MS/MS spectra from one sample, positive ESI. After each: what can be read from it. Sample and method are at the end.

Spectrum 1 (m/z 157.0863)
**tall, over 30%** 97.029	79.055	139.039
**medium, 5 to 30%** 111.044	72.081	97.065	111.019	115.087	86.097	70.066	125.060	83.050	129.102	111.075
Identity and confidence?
Tentative composition C8H13O3+. Retention 428 s.
Fragment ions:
  79.055 C6H7+ loss of C2H6O3
  83.050 C5H7O+ loss of C3H6O2
  97.029 C5H5O2+ loss of C3H8O
  97.065 C6H9O+ loss of C2H4O2
  111.044 C6H7O2+ loss of C2H6O
  125.060 C7H9O2+ loss of CH4O

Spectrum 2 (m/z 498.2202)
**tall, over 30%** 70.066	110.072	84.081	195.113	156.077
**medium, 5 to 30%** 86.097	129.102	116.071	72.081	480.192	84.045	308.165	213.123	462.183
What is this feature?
By mass alone: 156.077 C6H10N3O2+, 129.102 C6H13N2O+, 116.071 C5H10NO2+, 110.072 C5H8N3+, 86.097 C5H12N+, 84.081 C5H10N+, 84.045 C4H6NO+. Possible markers: 110.072 (histidine immonium), 86.097 (leucine or isoleucine immonium), 84.081 (lysine or pipecolate immonium). Retention 440 s.

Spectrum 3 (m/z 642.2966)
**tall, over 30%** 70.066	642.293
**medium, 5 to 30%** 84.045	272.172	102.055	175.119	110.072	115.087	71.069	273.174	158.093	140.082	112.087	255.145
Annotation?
By mass alone: 158.093 C6H12N3O2+, 140.082 C6H10N3O+, 115.087 C5H11N2O+, 112.087 C5H10N3+, 110.072 C5H8N3+, 102.055 C4H8NO2+, 84.045 C4H6NO+. Possible markers: 110.072 (histidine immonium), 84.045 (glutamate or glutamine fragment). Retention 432 s.

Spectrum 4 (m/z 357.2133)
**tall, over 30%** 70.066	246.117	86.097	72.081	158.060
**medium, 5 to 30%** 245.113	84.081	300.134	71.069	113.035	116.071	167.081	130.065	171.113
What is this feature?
Tentative composition C16H29N4O5+. Retention 430 s.
Fragment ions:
  70.066 C4H8N+
  72.081 C4H10N+
  84.081 C5H10N+
  86.097 C5H12N+
  113.035 C4H5N2O2+
  116.071 C5H10NO2+
  130.065 C9H8N+
  158.060 C10H8NO+ loss of C6H21N3O4
  167.081 C8H11N2O2+ loss of C8H18N2O3
  171.113 C8H15N2O2+ loss of C8H14N2O3
  245.113 C10H17N2O5+ loss of C6H12N2

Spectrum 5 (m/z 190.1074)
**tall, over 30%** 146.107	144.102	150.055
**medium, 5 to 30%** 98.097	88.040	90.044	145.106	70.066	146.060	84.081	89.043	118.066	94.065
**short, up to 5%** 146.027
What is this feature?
Ion formula C8H16NO4+; adduct and structure open. Much of the strong signal is not assigned to this ion. Retention 424 s.

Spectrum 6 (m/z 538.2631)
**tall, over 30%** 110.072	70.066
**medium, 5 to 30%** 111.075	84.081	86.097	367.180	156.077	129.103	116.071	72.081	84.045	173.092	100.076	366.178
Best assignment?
By mass alone: 173.092 C7H13N2O3+, 156.077 C6H10N3O2+, 129.103 C6H13N2O+, 116.071 C5H10NO2+, 110.072 C5H8N3+, 100.076 C5H10NO+, 86.097 C5H12N+, 84.081 C5H10N+, 84.045 C4H6NO+. Possible markers: 110.072 (histidine immonium), 84.081 (lysine or pipecolate immonium). Retention 435 s.

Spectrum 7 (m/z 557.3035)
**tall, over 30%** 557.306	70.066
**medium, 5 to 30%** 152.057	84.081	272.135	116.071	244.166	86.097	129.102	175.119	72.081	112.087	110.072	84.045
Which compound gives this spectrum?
By mass alone: 129.102 C6H13N2O+, 116.071 C5H10NO2+, 112.087 C5H10N3+, 110.072 C5H8N3+, 86.097 C5H12N+, 84.081 C5H10N+, 84.045 C4H6NO+. Possible markers: 110.072 (histidine immonium), 86.097 (leucine or isoleucine immonium), 84.081 (lysine or pipecolate immonium). Retention 438 s.

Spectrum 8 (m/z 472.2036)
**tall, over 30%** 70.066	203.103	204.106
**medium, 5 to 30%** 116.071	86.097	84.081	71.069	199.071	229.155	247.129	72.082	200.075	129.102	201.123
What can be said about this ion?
Tentative composition C19H30N5O9+. The call may need more than this one scan. Retention 422 s.
Fragment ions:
  70.066 C4H8N+
  72.082 C4H10N+
  84.081 C5H10N+
  86.097 C5H12N+
  116.071 C5H10NO2+
  129.102 C6H13N2O+
  199.071 C8H11N2O4+
  201.123 C9H17N2O3+
  203.103 C8H15N2O4+
  229.155 C11H21N2O3+
  247.129 C10H19N2O5+

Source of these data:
Organism listed for the study: Streptomyces
Mass spectrometer: Q Exactive
Extract: methanol
Medium: SY
Genotype: wild type
Title: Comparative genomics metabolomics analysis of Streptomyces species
